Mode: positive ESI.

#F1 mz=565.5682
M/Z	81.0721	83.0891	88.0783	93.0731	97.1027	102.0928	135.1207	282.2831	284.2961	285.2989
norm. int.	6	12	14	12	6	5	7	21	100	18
label	-	-	-	-	C7H13+	C5H12NO+	-	-	C18H38NO+	-
ID: Composition C36H73N2O2+; not identified further. A better scan would help confirm this. Estimated probability 0.95. tR 3.8 min.
Ranked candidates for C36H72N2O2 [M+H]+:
  CCCCCCCCCCCCCCCCCC(=O)NC(C)NC(=O)CCCCCCCCCCCCCCC (in silico): 0.12
  not listed: 0.88

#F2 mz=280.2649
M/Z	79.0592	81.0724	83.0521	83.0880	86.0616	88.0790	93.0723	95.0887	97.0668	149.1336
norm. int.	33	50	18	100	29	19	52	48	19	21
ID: Ion formula probably C18H34NO+. A better scan would help confirm this. Much of the strong signal is not assigned to this ion. tR 3.7 min.

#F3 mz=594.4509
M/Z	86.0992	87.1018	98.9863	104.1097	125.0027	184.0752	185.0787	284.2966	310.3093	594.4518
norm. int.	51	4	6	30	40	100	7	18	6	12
label	-	-	-	-	-	-	-	C18H38NO+	C20H40NO+	C31H65NO7P+ (precursor)
ID: Ion C31H65NO7P+, likely [M+H]+ of C31H64NO7P; structure open. Estimated probability 0.94. tR 3.8 min.

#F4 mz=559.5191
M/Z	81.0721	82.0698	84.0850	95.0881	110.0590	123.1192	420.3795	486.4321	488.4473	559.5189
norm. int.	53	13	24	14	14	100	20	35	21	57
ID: Not annotated. tR 4.2 min.

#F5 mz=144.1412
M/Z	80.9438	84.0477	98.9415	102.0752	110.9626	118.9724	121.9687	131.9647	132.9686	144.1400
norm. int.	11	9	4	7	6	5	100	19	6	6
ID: Likely inorganic or metal-containing ion. Estimated probability 0.80. tR 4.0 min.

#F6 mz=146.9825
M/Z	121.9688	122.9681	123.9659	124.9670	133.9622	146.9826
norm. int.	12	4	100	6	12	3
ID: Likely inorganic or metal-containing ion. Estimated probability 0.80. tR 4.3 min.

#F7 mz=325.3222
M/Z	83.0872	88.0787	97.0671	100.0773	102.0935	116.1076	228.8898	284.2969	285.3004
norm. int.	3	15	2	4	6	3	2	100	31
label	-	-	-	-	-	-	-	C18H38NO+	-
ID: Ion formula probably C20H41N2O+. The call may need more than this one scan. Estimated probability 0.58. tR 3.8 min.

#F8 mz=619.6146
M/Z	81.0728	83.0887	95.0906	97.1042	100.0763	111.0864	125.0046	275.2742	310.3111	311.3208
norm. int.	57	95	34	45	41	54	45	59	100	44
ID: The ion at 310.3111 would be the monomer if this is a proton-bound dimer. tR 3.9 min.

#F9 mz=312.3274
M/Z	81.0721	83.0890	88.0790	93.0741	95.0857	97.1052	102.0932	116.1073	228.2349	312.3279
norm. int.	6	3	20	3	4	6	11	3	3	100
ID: Ion C20H42NO+, likely [M+H]+ of C20H41NO; structure open. tR 4.3 min.

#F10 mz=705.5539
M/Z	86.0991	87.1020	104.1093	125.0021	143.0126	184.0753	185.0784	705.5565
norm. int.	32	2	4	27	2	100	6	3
label	-	-	-	-	-	C12H10NO+	-	C38H78N2O7P+ (precursor)
ID: Ion C38H78N2O7P+, likely [M+H]+ of C38H77N2O7P; structure open. Estimated probability 0.73. tR 4.2 min.

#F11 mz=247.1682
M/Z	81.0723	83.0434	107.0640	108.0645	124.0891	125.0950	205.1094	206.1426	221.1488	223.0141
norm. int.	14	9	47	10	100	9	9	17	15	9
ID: Ion formula probably C16H23O2+. A better scan would help confirm this. Much of the strong signal is not assigned to this ion. tR 4.0 min.

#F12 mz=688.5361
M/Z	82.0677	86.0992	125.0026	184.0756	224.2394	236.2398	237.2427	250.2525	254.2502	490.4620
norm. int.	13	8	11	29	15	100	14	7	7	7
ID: Composition C38H74NO9+; not identified further. Much of the strong signal is not assigned to this ion. tR 4.3 min.

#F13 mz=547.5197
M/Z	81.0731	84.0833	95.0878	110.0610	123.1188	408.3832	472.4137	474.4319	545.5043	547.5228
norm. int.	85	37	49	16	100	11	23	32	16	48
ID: Ion formula probably C35H67N2O2+. Much of the strong signal is not assigned to this ion. tR 4.1 min.

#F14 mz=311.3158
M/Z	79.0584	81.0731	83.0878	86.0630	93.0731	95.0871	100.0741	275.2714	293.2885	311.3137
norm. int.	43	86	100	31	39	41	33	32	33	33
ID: Unassigned. tR 3.8 min.

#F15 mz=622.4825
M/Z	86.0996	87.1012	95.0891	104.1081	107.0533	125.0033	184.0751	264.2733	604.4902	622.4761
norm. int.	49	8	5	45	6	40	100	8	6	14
label	-	-	-	C5H14NO+	-	-	-	-	-	C33H69NO7P+ (precursor)
ID: Ion C33H69NO7P+, likely [M+H]+ of C33H68NO7P; structure open. Likely class: Glycerophospholipids. Estimated probability 0.79. tR 4.4 min.

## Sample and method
Organism or sample type: Mus musculus
Mass spectrometer: maXis
Preparation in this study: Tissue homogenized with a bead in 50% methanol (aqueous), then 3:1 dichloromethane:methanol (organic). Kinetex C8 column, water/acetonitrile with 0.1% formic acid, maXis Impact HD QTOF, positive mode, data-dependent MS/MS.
Material: ear tissue
Project: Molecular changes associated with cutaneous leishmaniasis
Keywords: Leishmania major, cutaneous leishmaniasis, footpads, cell culture, parasite
MassIVE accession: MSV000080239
